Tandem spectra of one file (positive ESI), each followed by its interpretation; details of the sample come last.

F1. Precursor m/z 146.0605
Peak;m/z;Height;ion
1;118.064;999;C8H8N+ loss of CO
2;146.059;734;C9H8NO+ (precursor)
3;117.057;132;
4;119.068;108;
5;91.053;76;C7H7+ loss of C2HNO
6;104.009;50;
Assignment: The ion is C9H8NO+. This scan alone may not settle the call. Confidence 0.93. Retention 3.0 min.

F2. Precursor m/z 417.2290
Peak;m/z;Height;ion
1;219.098;999;C11H16NaO3+
2;245.112;318;
3;371.186;168;C20H28NaO5+ loss of C2H6O
4;220.102;163;
5;290.125;150;
6;314.173;145;
7;178.092;140;
8;303.124;137;
9;175.070;130;
10;415.247;123;
11;399.218;120;C22H32NaO5+ loss of H2O
12;263.095;103;
13;313.177;99;
14;299.103;94;
15;400.173;89;
16;211.146;86;
17;330.182;86;
18;371.158;86;
19;334.157;83;
20;279.119;82;C13H20NaO5+
21;372.189;80;
22;375.195;80;
23;159.040;79;C8H8NaO2+
24;194.095;79;
25;303.161;79;C18H23O4+
26;320.142;76;
27;179.066;74;C8H12NaO3+
28;253.109;74;C13H17O5+
29;199.075;72;
30;316.927;72;
31;396.197;72;
32;401.225;72;
33;180.049;71;
34;286.893;71;
35;400.221;71;
36;198.132;69;
Assignment: Ion formula probably C22H34NaO6+. This scan alone may not settle the call. Confidence 0.73. Retention 5.5 min.

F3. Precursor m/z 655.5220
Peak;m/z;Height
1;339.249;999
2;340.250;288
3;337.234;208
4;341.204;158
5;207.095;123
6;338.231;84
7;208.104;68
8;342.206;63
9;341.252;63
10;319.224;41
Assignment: Ion formula probably C44H67N2O2+. Another ion of the same compound would help confirm this. Much of the strong signal is not assigned to this ion. Retention 6.8 min.

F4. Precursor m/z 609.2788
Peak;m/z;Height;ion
1;550.253;999;
2;607.261;687;
3;591.262;329;C23H39N6O12+ loss of H2O
4;223.167;326;
5;547.231;256;
6;565.275;256;
7;165.096;249;
8;471.704;238;
9;504.251;238;
10;592.267;235;
11;551.271;228;C21H39N6O11+ loss of C2H2O2
12;526.238;221;C19H36N5O12+ loss of C4H5NO
13;334.200;217;
14;537.252;217;C20H37N6O11+ loss of C3H4O2
15;277.179;214;
16;351.304;207;
17;493.274;207;
18;597.815;203;
19;218.050;200;
20;460.237;196;
21;559.239;196;C22H35N6O11+ loss of CH6O2
22;463.256;193;
23;536.236;193;
24;434.064;189;
25;559.032;189;
26;578.232;186;C22H36N5O13+ loss of CH5N
27;195.096;179;
28;470.201;179;
29;494.296;175;
30;560.236;175;
31;253.090;172;
32;275.199;172;
33;535.224;172;C21H35N4O12+ loss of C2H6N2O
34;569.368;172;
35;504.200;168;
36;189.088;165;
Assignment: Ion formula probably C23H41N6O13+. The call may need more than this one scan. Confidence 0.54. Retention 9.0 min.

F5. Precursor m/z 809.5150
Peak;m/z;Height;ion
1;553.258;999;
2;295.195;679;
3;552.441;679;
4;335.182;628;
5;249.191;599;
6;313.201;525;
7;391.284;508;
8;301.207;497;
9;498.299;473;
10;647.454;394;C40H65NaO3P+
11;232.110;365;
12;146.115;342;
13;421.310;337;
14;807.528;331;
15;179.078;320;
16;331.216;314;
17;742.282;314;
18;807.441;314;
19;109.066;297;C7H9O+
20;250.210;297;
21;806.689;291;
22;95.082;285;
23;392.281;285;
24;651.438;285;
25;553.425;280;
26;277.177;274;
27;439.322;274;
28;209.140;268;C9H21O5+
29;806.524;268;
30;185.048;263;
31;382.238;263;
32;274.159;257;
33;323.180;257;
34;404.172;257;
35;465.195;257;
36;551.431;257;
Assignment: Ion formula probably C46H75NaO8P+. Another ion of the same compound would help confirm this. Confidence 0.75. Retention 9.0 min.

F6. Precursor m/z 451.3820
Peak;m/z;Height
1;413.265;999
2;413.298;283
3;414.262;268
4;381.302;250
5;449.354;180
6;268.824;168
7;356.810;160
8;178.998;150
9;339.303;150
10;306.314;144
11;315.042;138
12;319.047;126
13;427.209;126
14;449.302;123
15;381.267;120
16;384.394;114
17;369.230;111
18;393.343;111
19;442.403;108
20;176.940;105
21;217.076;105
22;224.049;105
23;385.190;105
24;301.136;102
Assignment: Ion formula probably C28H51O4+. Possibly formed in the source. Retention 10.3 min.

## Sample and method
Source: Cyanobacteria
Mass spectrometer: maXis
Study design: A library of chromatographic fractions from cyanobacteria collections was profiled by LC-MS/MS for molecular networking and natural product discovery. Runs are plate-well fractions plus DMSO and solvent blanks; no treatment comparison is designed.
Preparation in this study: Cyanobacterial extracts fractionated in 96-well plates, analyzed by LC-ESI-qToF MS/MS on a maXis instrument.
Run details: method: LC-ESI-qToF MS/MS, maXis
Data set: Cyanobacteria
Accession: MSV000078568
